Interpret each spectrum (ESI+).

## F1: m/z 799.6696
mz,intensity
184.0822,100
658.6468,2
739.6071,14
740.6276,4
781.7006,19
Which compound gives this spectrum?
Ion formula probably C46H92N2O6P+. This scan alone may not settle the call. It comes off at 23.0 min.

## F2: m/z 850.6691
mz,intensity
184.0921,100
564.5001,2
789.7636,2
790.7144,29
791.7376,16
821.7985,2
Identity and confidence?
Ion formula probably C50H93NO7P+. Much of the strong signal is not assigned to this ion. It comes off at 23.0 min.

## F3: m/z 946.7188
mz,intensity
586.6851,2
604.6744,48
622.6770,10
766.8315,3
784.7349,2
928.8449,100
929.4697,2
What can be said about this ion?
Ion formula probably C52H100NO13+. This scan alone may not settle the call. Much of the strong signal is not assigned to this ion. It comes off at 23.1 min.

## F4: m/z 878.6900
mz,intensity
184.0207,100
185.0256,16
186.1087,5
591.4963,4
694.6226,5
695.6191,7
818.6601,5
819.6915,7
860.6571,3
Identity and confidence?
Ion formula probably C52H95NO7P+. The selected precursor is its M+2 isotope peak. It comes off at 23.1 min.

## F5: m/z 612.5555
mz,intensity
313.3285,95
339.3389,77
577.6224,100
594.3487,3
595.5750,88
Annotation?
Ion formula C37H74NO5+; adduct and structure open. This scan alone may not settle the call. Much of the strong signal is not assigned to this ion. It comes off at 23.3 min.

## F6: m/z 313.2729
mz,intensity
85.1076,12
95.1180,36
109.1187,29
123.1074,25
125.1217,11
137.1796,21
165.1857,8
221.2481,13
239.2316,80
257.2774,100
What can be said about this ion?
Ion formula C19H37O3+; adduct and structure open. This scan alone may not settle the call. Much of the strong signal is not assigned to this ion. It comes off at 23.3 min.

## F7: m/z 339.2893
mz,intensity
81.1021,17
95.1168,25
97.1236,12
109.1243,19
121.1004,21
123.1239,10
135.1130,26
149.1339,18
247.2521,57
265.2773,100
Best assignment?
Ion formula C21H39O3+; adduct and structure open. This scan alone may not settle the call. Much of the strong signal is not assigned to this ion. It comes off at 23.3 min.

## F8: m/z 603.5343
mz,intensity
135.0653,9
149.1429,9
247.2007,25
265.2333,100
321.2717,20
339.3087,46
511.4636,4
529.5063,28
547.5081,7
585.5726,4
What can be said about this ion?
Ion formula probably C39H71O4+. Much of the strong signal is not assigned to this ion. It comes off at 23.4 min.

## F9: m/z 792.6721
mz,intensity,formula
600.6512,4,
612.6434,100,C43H82N+ loss of C5H8O7
614.6263,16,C42H80NO+ loss of C6H10O6
630.6597,29,
667.6874,10,
668.6320,4,
Identity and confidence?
Probably HexCer 42:2;O2, C48H91NO8, as [M+H-H2O]+. This scan alone may not settle the call. It comes off at 23.4 min.

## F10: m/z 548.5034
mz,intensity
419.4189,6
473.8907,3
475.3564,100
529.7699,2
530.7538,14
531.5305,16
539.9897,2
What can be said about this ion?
Ion formula C35H66NO3+; adduct and structure open. This scan alone may not settle the call. Much of the strong signal is not assigned to this ion. It comes off at 23.5 min.

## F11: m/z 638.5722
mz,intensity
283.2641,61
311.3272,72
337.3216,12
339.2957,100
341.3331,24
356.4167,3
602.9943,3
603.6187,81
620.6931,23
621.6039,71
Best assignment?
Ion formula probably C39H76NO5+. Much of the strong signal is not assigned to this ion. It comes off at 23.5 min.

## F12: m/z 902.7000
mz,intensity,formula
184.0362,100,C4H11NO5P+
592.5042,7,
719.7207,3,
841.8565,3,
842.6713,35,
843.6408,19,
883.6557,7,
884.7423,8,
885.6395,3,
902.7097,28,precursor
What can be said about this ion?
Probably PC O-46:7, C54H96NO7P, as [M+H]+. This scan alone may not settle the call. It comes off at 23.6 min.

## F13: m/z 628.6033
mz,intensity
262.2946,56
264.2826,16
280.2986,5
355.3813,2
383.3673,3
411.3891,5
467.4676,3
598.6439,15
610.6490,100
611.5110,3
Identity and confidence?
Ion formula C42H78NO2+; adduct and structure open. This scan alone may not settle the call. Much of the strong signal is not assigned to this ion. It comes off at 23.6 min.

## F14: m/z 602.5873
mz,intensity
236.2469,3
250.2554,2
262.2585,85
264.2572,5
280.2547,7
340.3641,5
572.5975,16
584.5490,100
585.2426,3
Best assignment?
Ion formula C40H76NO2+; adduct and structure open. This scan alone may not settle the call. Much of the strong signal is not assigned to this ion. It comes off at 23.7 min.

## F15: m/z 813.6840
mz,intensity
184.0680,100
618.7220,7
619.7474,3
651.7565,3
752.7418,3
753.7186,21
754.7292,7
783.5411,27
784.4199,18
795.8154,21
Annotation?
Ion formula C47H94N2O6P+; adduct and structure open. This scan alone may not settle the call. It comes off at 23.7 min.

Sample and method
Source: Homo sapiens
Instrument: LTQ Velos ETD
Study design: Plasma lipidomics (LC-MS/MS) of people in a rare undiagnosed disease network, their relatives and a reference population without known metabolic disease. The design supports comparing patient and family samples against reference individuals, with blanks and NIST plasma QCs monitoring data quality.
Method: LC-MS/MS lipidomics positive mode
Clinical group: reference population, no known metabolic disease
Material: blood plasma
Data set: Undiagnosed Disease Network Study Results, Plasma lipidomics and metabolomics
